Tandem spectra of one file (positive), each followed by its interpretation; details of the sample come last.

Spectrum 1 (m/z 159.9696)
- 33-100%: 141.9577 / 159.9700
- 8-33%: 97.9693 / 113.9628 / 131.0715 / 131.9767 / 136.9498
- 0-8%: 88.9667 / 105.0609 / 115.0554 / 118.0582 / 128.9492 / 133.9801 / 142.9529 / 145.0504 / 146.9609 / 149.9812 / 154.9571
Likely inorganic or metal-containing ion. Eluted at 54 s.

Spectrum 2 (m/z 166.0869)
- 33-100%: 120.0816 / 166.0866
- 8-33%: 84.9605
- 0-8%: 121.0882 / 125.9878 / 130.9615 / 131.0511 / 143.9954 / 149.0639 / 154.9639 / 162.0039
[M+H]+ of C9H11NO2, probably Phenylalanine, NC(Cc1ccccc1)C(=O)O. Likely class: Carboxylic acids and derivatives. A better scan would help confirm this. Eluted at 58 s.
Peak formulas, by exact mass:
- 166.0866 C9H12NO2+ precursor
- 120.0816 C8H10N+ phenylalanine immonium
Candidates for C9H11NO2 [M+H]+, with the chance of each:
- Phenylalanine, NC(Cc1ccccc1)C(=O)O (0.86)
- something else (0.14)

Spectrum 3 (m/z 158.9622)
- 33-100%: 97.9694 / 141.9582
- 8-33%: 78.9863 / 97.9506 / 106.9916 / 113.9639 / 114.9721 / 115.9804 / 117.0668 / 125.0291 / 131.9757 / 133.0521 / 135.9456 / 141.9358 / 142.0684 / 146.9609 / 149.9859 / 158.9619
Likely inorganic or metal-containing ion. Eluted at 51 s.

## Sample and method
Organism or sample type: Mus musculus
Acquired on: maXis
Study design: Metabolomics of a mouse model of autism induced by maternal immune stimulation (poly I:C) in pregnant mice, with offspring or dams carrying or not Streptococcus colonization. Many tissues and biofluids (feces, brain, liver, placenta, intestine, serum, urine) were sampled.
Treatment: poly I:C, no Streptococcus
Material: serum
Dataset: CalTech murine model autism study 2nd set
